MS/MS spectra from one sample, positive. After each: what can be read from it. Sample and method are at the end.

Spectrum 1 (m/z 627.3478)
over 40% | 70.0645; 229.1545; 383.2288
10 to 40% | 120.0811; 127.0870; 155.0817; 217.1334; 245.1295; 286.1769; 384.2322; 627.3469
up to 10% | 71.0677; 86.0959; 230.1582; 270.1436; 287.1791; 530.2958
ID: Likely Isoleucine, L-prolyl-phenylalanyl-prolylglycyl-prolyl-, CCC(C)C(NC(=O)C1CCCN1C(=O)CNC(=O)C1CCCN1C(=O)C(Cc1ccccc1)NC(=O)C1CCCN1)C(=O)O or a close isomer (C32H46N6O7, [M+H]+). It comes off at 544 s.
Structure candidates for C32H46N6O7 [M+H]+, most likely first: Isoleucine, L-prolyl-phenylalanyl-prolylglycyl-prolyl-, CCC(C)C(NC(=O)C1CCCN1C(=O)CNC(=O)C1CCCN1C(=O)C(Cc1ccccc1)NC(=O)C1CCCN1)C(=O)O: 0.73; something else: 0.27
Peak assignments: 70.0645: C4H8N+; 86.0959: C5H12N+; 120.0811: C8H10N+; 127.0870: C6H11N2O+; 155.0817: C7H11N2O2+; 217.1334: C13H17N2O+; 229.1545: C11H21N2O3+; 245.1295: C14H17N2O2+; 286.1769: C13H24N3O4+; 383.2288: C18H31N4O5+; 530.2958: C27H40N5O6+; 627.3469: C32H47N6O7+ (precursor)

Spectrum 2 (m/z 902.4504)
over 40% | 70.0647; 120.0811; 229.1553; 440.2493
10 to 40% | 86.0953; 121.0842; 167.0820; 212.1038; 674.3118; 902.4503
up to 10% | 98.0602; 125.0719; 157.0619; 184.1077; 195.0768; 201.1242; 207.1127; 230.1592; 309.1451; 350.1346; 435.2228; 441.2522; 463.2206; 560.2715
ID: Low-mass fragments fit 125.0719 C6H9N2O+, 120.0811 C8H10N+, 70.0647 C4H8N+. It comes off at 544 s.

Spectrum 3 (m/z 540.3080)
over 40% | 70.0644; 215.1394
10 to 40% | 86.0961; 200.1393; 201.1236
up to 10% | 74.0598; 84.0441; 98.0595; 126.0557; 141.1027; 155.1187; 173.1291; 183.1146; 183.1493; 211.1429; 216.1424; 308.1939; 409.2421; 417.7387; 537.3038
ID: Low-mass fragments fit 141.1027 C7H13N2O+, 126.0557 C6H8NO2+, 86.0961 C5H12N+, 84.0441 C4H6NO+, 74.0598 C3H8NO+, 70.0644 C4H8N+. It comes off at 545 s.

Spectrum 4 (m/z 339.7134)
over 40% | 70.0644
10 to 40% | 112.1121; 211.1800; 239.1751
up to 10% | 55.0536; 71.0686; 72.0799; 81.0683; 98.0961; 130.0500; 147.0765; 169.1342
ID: Low-mass fragments fit 130.0500 C5H8NO3+, 112.1121 C7H14N+, 98.0961 C6H12N+, 70.0644 C4H8N+, 55.0536 C4H7+. It comes off at 545 s.

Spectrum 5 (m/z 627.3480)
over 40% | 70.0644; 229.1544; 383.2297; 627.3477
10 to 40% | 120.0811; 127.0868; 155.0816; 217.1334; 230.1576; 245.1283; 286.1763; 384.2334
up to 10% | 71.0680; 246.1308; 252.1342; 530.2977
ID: Likely Isoleucine, L-prolyl-phenylalanyl-prolylglycyl-prolyl-, CCC(C)C(NC(=O)C1CCCN1C(=O)CNC(=O)C1CCCN1C(=O)C(Cc1ccccc1)NC(=O)C1CCCN1)C(=O)O or a close isomer (C32H46N6O7, [M+H]+). Likely class: Polypeptides. It comes off at 545 s.
Structure candidates for C32H46N6O7 [M+H]+, most likely first: Isoleucine, L-prolyl-phenylalanyl-prolylglycyl-prolyl-, CCC(C)C(NC(=O)C1CCCN1C(=O)CNC(=O)C1CCCN1C(=O)C(Cc1ccccc1)NC(=O)C1CCCN1)C(=O)O: 0.74; something else: 0.26
Peak assignments: 70.0644: C4H8N+; 120.0811: C8H10N+; 127.0868: C6H11N2O+; 155.0816: C7H11N2O2+; 217.1334: C13H17N2O+; 229.1544: C11H21N2O3+; 245.1283: C14H17N2O2+; 252.1342: C12H18N3O3+; 286.1763: C13H24N3O4+; 383.2297: C18H31N4O5+; 530.2977: C27H40N5O6+; 627.3477: C32H47N6O7+ (precursor)

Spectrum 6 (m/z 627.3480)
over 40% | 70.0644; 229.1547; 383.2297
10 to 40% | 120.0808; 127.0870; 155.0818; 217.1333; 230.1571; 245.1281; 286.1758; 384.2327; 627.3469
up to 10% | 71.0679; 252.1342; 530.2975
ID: [M+H]+ of C32H46N6O7; a weak lead is Isoleucine, L-prolyl-phenylalanyl-prolylglycyl-prolyl-, CCC(C)C(NC(=O)C1CCCN1C(=O)CNC(=O)C1CCCN1C(=O)C(Cc1ccccc1)NC(=O)C1CCCN1)C(=O)O or something close to it. Likely class: Polypeptides. It comes off at 546 s.
Structure candidates for C32H46N6O7 [M+H]+, most likely first: Isoleucine, L-prolyl-phenylalanyl-prolylglycyl-prolyl-, CCC(C)C(NC(=O)C1CCCN1C(=O)CNC(=O)C1CCCN1C(=O)C(Cc1ccccc1)NC(=O)C1CCCN1)C(=O)O: 0.69; CC(C)CC(NC(=O)C1CCCN1C(=O)CNC(=O)C1CCCN1C(=O)C(Cc1ccccc1)NC(=O)C1CCCN1)C(=O)O (in silico): 0.03; something else: 0.28
Peak assignments: 70.0644: C4H8N+; 120.0808: C8H10N+; 127.0870: C6H11N2O+; 155.0818: C7H11N2O2+; 217.1333: C13H17N2O+; 229.1547: C11H21N2O3+; 245.1281: C14H17N2O2+; 252.1342: C12H18N3O3+; 286.1758: C13H24N3O4+; 383.2297: C18H31N4O5+; 530.2975: C27H40N5O6+; 627.3469: C32H47N6O7+ (precursor)

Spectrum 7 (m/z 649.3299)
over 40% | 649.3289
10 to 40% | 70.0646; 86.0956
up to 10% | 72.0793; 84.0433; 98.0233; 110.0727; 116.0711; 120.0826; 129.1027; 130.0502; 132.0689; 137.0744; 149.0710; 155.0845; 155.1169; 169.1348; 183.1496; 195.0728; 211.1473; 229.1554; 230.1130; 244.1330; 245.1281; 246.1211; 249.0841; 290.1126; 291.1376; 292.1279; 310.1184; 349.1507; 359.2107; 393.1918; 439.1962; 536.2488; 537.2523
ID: [M+Na]+ of C32H46N6O7; a weak lead is Isoleucine, L-prolyl-phenylalanyl-prolylglycyl-prolyl-, CCC(C)C(NC(=O)C1CCCN1C(=O)CNC(=O)C1CCCN1C(=O)C(Cc1ccccc1)NC(=O)C1CCCN1)C(=O)O or something close to it. Another ion of the same compound would help confirm this. It comes off at 546 s.
Peak assignments: 70.0646: C4H8N+; 86.0956: C5H12N+; 98.0233: C4H4NO2+; 116.0711: C5H10NO2+; 129.1027: C6H13N2O+; 130.0502: C5H8NO3+; 149.0710: C8H9N2O+; 183.1496: C10H19N2O+; 195.0728: C4H11N4O5+; 211.1473: C16H19+; 230.1130: C9H16N3O4+; 244.1330: C15H18NO2+; 245.1281: C14H17N2O2+; 310.1184: C17H16N3O3+; 649.3289: C32H46N6NaO7+ (precursor)

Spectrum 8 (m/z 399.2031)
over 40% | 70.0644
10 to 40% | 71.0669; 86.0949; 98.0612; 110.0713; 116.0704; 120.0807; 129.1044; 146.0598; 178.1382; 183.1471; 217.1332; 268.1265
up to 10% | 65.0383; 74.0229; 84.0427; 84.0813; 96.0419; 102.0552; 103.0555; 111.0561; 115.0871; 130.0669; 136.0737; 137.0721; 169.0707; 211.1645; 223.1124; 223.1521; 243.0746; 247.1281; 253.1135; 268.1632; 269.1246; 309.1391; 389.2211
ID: Tentative composition C21H27N4O4+. It comes off at 546 s.
Peak assignments: 65.0383: C5H5+; 70.0644: C4H8N+; 74.0229: C2H4NO2+; 84.0813: C5H10N+; 102.0552: C4H8NO2+; 110.0713: C5H8N3+; 111.0561: C5H7N2O+; 115.0871: C5H11N2O+; 116.0704: C5H10NO2+; 120.0807: C8H10N+; 146.0598: C9H8NO+; 217.1332: C13H17N2O+; 223.1124: C16H15O+; 269.1246: C11H17N4O4+

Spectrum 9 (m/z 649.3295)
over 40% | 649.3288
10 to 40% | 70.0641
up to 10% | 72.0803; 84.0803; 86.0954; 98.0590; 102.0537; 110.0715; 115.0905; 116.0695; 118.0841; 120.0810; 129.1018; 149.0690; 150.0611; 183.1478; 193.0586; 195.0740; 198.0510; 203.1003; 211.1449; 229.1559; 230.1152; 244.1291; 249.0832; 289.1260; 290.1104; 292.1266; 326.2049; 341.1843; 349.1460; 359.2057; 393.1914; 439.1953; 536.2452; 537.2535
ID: Composition C32H46N6NaO7+; not identified further. Likely class: Polypeptides. Another ion of the same compound would help confirm this. It comes off at 547 s.
Peak assignments: 72.0803: C4H10N+; 84.0803: C5H10N+; 110.0715: C5H8N3+; 120.0810: C8H10N+; 129.1018: C6H13N2O+; 149.0690: C6H10N2NaO+; 193.0586: C7H10N2NaO3+; 195.0740: C7H12N2NaO3+; 198.0510: C7H8N3O4+; 203.1003: C6H16N2NaO4+; 230.1152: C12H17NNaO2+; 244.1291: C10H18N3O4+; 249.0832: C7H13N4O6+; 537.2535: C26H36N5NaO6+•; 649.3288: C32H46N6NaO7+ (precursor)

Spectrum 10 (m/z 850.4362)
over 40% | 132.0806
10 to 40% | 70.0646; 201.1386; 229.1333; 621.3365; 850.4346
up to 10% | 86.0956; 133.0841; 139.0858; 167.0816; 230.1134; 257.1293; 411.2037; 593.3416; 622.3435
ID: Low-mass fragments fit 132.0806 C9H10N+, 86.0956 C5H12N+, 70.0646 C4H8N+. It comes off at 547 s.

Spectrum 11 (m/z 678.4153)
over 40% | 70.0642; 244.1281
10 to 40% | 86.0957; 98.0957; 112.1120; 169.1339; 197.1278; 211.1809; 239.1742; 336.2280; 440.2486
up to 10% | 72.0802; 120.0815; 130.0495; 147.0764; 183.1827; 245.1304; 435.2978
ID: Tentative composition C33H56N7O8+. It comes off at 547 s.
Peak assignments: 70.0642: C4H8N+; 72.0802: C4H10N+; 86.0957: C5H12N+; 98.0957: C6H12N+; 112.1120: C7H14N+; 120.0815: C8H10N+; 130.0495: C5H8NO3+; 147.0764: C5H11N2O3+; 169.1339: C9H17N2O+; 197.1278: C10H17N2O2+; 211.1809: C12H23N2O+; 239.1742: C11H21N5O+•; 336.2280: C18H30N3O3+

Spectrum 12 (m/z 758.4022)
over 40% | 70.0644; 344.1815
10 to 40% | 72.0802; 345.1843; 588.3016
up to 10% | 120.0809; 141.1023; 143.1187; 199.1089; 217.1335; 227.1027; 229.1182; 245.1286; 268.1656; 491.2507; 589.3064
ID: Low-mass fragments fit 120.0809 C8H10N+, 72.0802 C4H10N+, 70.0644 C4H8N+. It comes off at 547 s.

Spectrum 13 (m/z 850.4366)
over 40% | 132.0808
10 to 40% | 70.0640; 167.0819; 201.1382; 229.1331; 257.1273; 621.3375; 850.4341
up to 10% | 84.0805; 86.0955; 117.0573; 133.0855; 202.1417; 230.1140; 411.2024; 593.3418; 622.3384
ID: Low-mass fragments fit 132.0808 C9H10N+, 84.0805 C5H10N+. It comes off at 547 s.

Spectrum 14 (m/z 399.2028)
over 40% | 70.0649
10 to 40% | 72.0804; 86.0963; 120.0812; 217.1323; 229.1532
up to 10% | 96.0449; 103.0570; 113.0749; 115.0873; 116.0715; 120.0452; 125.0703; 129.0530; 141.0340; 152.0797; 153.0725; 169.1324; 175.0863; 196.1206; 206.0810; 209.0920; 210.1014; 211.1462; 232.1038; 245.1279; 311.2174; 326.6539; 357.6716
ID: Tentative composition C21H27N4O4+. It comes off at 548 s.
Peak assignments: 70.0649: C4H8N+; 72.0804: C4H10N+; 86.0963: C5H12N+; 96.0449: C5H6NO+; 115.0873: C5H11N2O+; 116.0715: C5H10NO2+; 120.0452: C7H6NO+; 120.0812: C8H10N+; 125.0703: C6H9N2O+; 175.0863: C10H11N2O+; 206.0810: C11H12NO3+; 209.0920: C10H13N2O3+; 245.1279: C14H17N2O2+

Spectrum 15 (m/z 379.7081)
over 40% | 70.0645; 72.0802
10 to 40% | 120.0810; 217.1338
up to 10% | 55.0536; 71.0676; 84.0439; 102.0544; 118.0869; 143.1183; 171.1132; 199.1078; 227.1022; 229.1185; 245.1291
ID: Low-mass fragments fit 143.1183 C7H15N2O+, 120.0810 C8H10N+, 118.0869 C5H12NO2+, 102.0544 C4H8NO2+, 84.0439 C4H6NO+, 72.0802 C4H10N+, 70.0645 C4H8N+. It comes off at 548 s.

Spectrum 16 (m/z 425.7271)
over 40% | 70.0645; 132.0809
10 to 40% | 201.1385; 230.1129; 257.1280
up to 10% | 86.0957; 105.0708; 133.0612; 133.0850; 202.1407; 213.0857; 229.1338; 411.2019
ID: Low-mass fragments fit 132.0809 C9H10N+, 105.0708 C8H9+, 86.0957 C5H12N+, 70.0645 C4H8N+. It comes off at 548 s.

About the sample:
Source: Pseudomonas aeruginosa
Mass spectrometer: timsTOF Pro
Sample: extract: methanol; method: reversed-phase C18 LC-MS, ESI positive, timsTOF Pro; medium: LB medium; time: grown to OD600 about 2; strain: isolate ZG316717; material: bacterial cell pellet
Project: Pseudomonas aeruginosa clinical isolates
